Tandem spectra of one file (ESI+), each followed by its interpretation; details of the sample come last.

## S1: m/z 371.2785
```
71.086 (int. 6) (C5H11+)
73.047 (int. 7)
79.054 (int. 12) (C6H7+)
81.070 (int. 90) (C6H9+)
83.086 (int. 15) (C6H11+)
91.057 (int. 25)
93.070 (int. 24) (C7H9+)
95.085 (int. 100) (C7H11+)
97.101 (int. 7) (C7H13+)
107.085 (int. 18) (C8H11+)
109.101 (int. 36) (C8H13+)
121.101 (int. 28)
123.117 (int. 20)
135.117 (int. 21)
149.096 (int. 73) (C10H13O+)
163.147 (int. 7) (C12H19+)
177.054 (int. 7)
233.228 (int. 13)
285.013 (int. 7)
```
Ion C21H39O5+, likely [M+H]+ of C21H38O5; structure open. Confidence 0.74. RT 8.2 min.

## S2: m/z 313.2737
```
71.049 (int. 3)
71.086 (int. 6) (C5H11+)
79.054 (int. 4) (C6H7+)
81.070 (int. 76) (C6H9+)
83.086 (int. 38) (C6H11+)
85.101 (int. 3)
95.085 (int. 100) (C7H11+)
97.101 (int. 31) (C7H13+)
109.101 (int. 47) (C8H13+)
111.117 (int. 10) (C8H15+)
123.117 (int. 20)
137.132 (int. 7) (C10H17+)
253.252 (int. 5) (C17H33O+ (C2H4O2 lost))
313.276 (int. 5) (precursor)
```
Probably MG 16:0, C19H38O4, as [M+H-H2O]+. Confidence 0.79. RT 7.9 min.

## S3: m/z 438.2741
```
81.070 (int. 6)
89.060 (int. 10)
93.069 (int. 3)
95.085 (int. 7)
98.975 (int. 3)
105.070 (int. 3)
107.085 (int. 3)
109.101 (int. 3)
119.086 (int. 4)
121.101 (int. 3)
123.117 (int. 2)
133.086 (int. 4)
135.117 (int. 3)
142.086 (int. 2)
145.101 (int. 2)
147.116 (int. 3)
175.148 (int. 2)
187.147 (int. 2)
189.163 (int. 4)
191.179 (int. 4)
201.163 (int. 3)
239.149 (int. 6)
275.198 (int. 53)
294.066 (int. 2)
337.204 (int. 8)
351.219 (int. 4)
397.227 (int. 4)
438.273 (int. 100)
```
Low-mass fragments fit 119.086 C9H11+, 107.085 C8H11+, 105.070 C8H9+, 95.085 C7H11+, 93.069 C7H9+, 89.060 C4H9O2+, 81.070 C6H9+. Ranked ion formulas (unconfirmed): C26H36N3O3+ (score 0.08, explains 83%). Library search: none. RT 7.8 min.

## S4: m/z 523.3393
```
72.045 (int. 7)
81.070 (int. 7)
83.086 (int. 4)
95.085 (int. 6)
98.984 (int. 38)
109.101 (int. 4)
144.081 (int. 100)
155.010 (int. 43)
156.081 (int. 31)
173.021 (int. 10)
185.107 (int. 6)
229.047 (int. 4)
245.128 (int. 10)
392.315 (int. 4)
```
Tentative composition C26H52O8P+. This scan alone may not settle the call. Much of the strong signal is not assigned to this ion. RT 7.6 min.

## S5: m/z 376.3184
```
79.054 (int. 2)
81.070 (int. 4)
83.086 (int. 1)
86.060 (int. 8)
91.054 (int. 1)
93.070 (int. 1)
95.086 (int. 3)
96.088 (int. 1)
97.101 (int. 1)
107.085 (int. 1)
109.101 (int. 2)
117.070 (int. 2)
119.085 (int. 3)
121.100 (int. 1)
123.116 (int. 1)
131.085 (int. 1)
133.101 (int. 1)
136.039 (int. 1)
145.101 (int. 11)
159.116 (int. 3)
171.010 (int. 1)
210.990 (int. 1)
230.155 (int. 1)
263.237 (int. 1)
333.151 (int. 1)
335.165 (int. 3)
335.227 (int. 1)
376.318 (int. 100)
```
Low-mass fragments fit 159.116 C12H15+, 145.101 C11H13+, 131.085 C10H11+, 119.085 C9H11+, 117.070 C9H9+, 109.101 C8H13+, 107.085 C8H11+, 97.101 C7H13+, 95.086 C7H11+, 93.070 C7H9+, 91.054 C7H7+, 86.060 C4H8NO+, 83.086 C6H11+, 81.070 C6H9+, 79.054 C6H7+. No confident formula. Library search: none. RT 7.6 min.

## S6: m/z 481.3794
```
72.045 (int. 8) (C3H6NO+)
132.081 (int. 4) (C9H10N+)
144.081 (int. 100) (C10H10N+)
156.081 (int. 8) (C11H10N+)
174.091 (int. 9) (C11H12NO+)
203.118 (int. 24) (C12H15N2O+)
350.305 (int. 4)
481.378 (int. 11) (precursor)
```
Ion C31H49N2O2+, likely [M+H]+ of C31H48N2O2; structure open. Confidence 0.86. RT 7.0 min.

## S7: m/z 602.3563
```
71.086 (int. 19) (C5H11+)
81.070 (int. 16) (C6H9+)
83.086 (int. 11) (C6H11+)
85.101 (int. 13) (C6H13+)
95.085 (int. 22) (C7H11+)
97.101 (int. 10) (C7H13+)
109.101 (int. 12) (C8H13+)
111.117 (int. 5) (C8H15+)
123.117 (int. 8)
137.132 (int. 3)
267.268 (int. 19) (C18H35O+)
285.278 (int. 4) (C18H37O2+)
341.305 (int. 100) (C21H41O3+)
359.315 (int. 8) (C21H43O4+)
```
Probably SQMG 18:0, C27H52O11S, as [M+NH4]+. Confidence 0.85. RT 6.4 min.

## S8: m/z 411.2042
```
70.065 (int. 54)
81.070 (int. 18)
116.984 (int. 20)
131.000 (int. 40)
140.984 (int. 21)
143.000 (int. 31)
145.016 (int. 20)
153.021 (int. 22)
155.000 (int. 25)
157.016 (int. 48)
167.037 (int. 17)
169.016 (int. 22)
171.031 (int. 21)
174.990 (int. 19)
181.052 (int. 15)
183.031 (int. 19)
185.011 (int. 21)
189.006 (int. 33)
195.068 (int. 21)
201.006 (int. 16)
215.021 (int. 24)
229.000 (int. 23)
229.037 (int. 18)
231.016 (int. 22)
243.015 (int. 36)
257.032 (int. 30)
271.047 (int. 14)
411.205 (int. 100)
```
Reads as metal adduct ion. Confidence 0.74. RT 7.8 min.

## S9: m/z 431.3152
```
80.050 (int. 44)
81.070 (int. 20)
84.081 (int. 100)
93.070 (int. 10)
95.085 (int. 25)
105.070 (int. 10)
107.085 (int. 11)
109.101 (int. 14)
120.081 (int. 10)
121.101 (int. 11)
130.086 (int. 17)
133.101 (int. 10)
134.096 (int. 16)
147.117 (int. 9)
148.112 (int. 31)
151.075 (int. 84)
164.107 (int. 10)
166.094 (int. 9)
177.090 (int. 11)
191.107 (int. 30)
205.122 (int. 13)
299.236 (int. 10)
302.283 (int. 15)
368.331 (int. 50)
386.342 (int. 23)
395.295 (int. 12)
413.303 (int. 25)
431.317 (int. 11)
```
Precursor loses H2O to 413.303, 2 H2O to 395.295. Low-mass fragments fit 164.107 C10H14NO+, 148.112 C10H14N+, 147.117 C11H15+, 134.096 C9H12N+, 130.086 C6H12NO2+, 120.081 C8H10N+, 109.101 C8H13+, 107.085 C8H11+, 105.070 C8H9+, 95.085 C7H11+, 93.070 C7H9+, 84.081 C5H10N+, 81.070 C6H9+, 80.050 C5H6N+. No confident formula. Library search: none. RT 7.1 min.

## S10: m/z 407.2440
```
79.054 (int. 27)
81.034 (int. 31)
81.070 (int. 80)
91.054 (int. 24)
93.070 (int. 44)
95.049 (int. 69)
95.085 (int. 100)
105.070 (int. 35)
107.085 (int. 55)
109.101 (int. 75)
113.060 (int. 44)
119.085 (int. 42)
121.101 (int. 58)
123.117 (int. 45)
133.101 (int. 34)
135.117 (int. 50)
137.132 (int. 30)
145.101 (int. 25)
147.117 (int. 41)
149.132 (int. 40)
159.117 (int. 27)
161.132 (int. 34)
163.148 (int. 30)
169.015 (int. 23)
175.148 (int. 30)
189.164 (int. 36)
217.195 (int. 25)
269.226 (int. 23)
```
Ranked ion formulas (unconfirmed): C24H31N4O2+ (score 0.70, explains 100%); C23H35O6+ (score 0.16, explains 100%). If right, neutral C24H30N4O2, [M+H]+. Under C24H31N4O2+: assigned ions: 269.226 C20H29+, 217.195 C16H25+, 189.164 C14H21+, 175.148 C13H19+, 163.148 C12H19+, 161.132 C12H17+, 159.117 C12H15+, 149.132 C11H17+, 147.117 C11H15+, 145.101 C11H13+, 137.132 C10H17+, 119.085 C9H11+, 113.060 C6H9O2+, 109.101 C8H13+, 107.085 C8H11+, 105.070 C8H9+, 95.085 C7H11+, 95.049 C6H7O+, 93.070 C7H9+, 91.054 C7H7+, 81.070 C6H9+, 81.034 C5H5O+, 79.054 C6H7+. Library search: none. RT 8.5 min.

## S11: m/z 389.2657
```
79.055 (int. 6) (C6H7+)
81.034 (int. 5) (C5H5O+)
81.070 (int. 25) (C6H9+)
83.085 (int. 5) (C6H11+)
85.028 (int. 7) (C4H5O2+)
91.054 (int. 8) (C7H7+)
93.070 (int. 11) (C7H9+)
95.049 (int. 8) (C6H7O+)
95.085 (int. 17) (C7H11+)
98.975 (int. 7)
105.070 (int. 7) (C8H9+)
107.086 (int. 5) (C8H11+)
109.101 (int. 10) (C8H13+)
116.986 (int. 10)
121.101 (int. 9)
125.021 (int. 4) (C4H6NaO3+)
134.996 (int. 7)
135.117 (int. 7)
179.108 (int. 7)
188.114 (int. 11)
209.120 (int. 9)
218.124 (int. 6)
338.238 (int. 6)
338.741 (int. 5)
357.210 (int. 6)
368.247 (int. 11)
371.251 (int. 4)
389.265 (int. 100) (precursor)
```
Tentative composition C22H38NaO4+. Confidence 0.54. RT 8.3 min.

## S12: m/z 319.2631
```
79.054 (int. 51) (C6H7+)
81.070 (int. 100) (C6H9+)
83.086 (int. 18) (C6H11+)
91.054 (int. 63) (C7H7+)
93.070 (int. 66) (C7H9+)
95.049 (int. 16) (C6H7O+)
95.085 (int. 94) (C7H11+)
97.101 (int. 11) (C7H13+)
105.070 (int. 48) (C8H9+)
107.085 (int. 47) (C8H11+)
109.101 (int. 38) (C8H13+)
113.060 (int. 11) (C6H9O2+)
119.085 (int. 42) (C9H11+)
121.101 (int. 73)
123.117 (int. 16)
131.085 (int. 10) (C10H11+)
133.101 (int. 62)
135.117 (int. 35)
147.117 (int. 44) (C11H15+)
149.132 (int. 18) (C11H17+)
161.133 (int. 37) (C12H17+)
163.148 (int. 16) (C12H19+)
175.148 (int. 22) (C13H19+)
177.164 (int. 16) (C13H21+)
259.242 (int. 66) (C19H31+ (C2H4O2 lost))
278.256 (int. 13)
301.253 (int. 10) (C21H33O+ (H2O lost))
319.263 (int. 32) (precursor)
```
Tentatively the lipid FA 20:3;O methyl ester (C21H36O3, [M+H-H2O]+). Confidence 0.70. RT 7.5 min.

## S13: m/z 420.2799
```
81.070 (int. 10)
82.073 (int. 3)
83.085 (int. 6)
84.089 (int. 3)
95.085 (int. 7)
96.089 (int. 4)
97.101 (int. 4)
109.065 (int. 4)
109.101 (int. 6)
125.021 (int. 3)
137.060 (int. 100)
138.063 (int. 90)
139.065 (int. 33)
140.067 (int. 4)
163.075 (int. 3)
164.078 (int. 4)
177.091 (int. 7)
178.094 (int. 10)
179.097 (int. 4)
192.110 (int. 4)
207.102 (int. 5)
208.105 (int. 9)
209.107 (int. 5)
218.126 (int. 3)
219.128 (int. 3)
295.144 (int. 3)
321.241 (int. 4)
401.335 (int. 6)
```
Low-mass fragments fit 137.060 C8H9O2+, 109.101 C8H13+, 95.085 C7H11+, 83.085 C6H11+, 81.070 C6H9+. No confident formula. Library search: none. RT 6.9 min.

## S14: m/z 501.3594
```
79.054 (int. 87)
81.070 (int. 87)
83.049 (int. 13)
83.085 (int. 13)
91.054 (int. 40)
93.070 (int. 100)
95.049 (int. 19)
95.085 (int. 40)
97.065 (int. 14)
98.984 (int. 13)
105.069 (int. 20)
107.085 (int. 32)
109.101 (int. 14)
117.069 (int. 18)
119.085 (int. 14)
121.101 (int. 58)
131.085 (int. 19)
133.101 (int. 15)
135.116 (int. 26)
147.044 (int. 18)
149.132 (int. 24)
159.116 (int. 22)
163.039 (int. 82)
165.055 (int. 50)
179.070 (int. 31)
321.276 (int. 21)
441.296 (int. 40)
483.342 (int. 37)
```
Low-mass fragments fit 159.116 C12H15+, 149.132 C11H17+, 131.085 C10H11+, 119.085 C9H11+, 117.069 C9H9+, 109.101 C8H13+, 107.085 C8H11+, 105.069 C8H9+, 97.065 C6H9O+, 95.085 C7H11+, 95.049 C6H7O+, 93.070 C7H9+, 91.054 C7H7+, 83.085 C6H11+, 83.049 C5H7O+, 81.070 C6H9+, 79.054 C6H7+. No confident formula. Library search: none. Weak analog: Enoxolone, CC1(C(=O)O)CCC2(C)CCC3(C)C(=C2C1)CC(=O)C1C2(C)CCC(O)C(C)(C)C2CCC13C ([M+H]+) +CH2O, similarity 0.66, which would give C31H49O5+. RT 7.3 min.

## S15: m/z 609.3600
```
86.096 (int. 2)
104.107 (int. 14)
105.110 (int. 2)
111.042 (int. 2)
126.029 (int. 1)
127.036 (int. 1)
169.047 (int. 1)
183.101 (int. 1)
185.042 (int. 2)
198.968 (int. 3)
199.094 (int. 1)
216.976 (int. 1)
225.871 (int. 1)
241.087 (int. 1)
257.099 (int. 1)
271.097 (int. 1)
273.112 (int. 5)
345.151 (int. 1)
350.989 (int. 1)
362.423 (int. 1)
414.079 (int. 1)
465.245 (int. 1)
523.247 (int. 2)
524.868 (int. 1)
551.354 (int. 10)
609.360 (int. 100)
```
Low-mass fragments fit 104.107 C5H14NO+, 86.096 C5H12N+. No confident formula. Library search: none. RT 6.6 min.

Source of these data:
The study covers: Homo sapiens, Solanum lycopersicum
Mass spectrometer: Q Exactive
Study design: Benchmark dataset of mixtures of four extracts (human serum reference material, two human fecal samples, tomato seedling) combined at defined ratios. Runs were acquired on a Q Exactive under three chromatographic conditions to test ordination methods on gradients of sample proportions.
Preparation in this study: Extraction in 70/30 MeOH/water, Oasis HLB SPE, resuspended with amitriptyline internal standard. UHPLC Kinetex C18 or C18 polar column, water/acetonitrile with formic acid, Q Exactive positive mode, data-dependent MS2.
Method: C18-RTshift chromatography, positive mode, Q Exactive
Material: mixture of extracts
Extract: 70/30 methanol/water, SPE
Group: mixture percent fecal 1_fecal 2_tomato_serum: 40_20_20_20
Dataset: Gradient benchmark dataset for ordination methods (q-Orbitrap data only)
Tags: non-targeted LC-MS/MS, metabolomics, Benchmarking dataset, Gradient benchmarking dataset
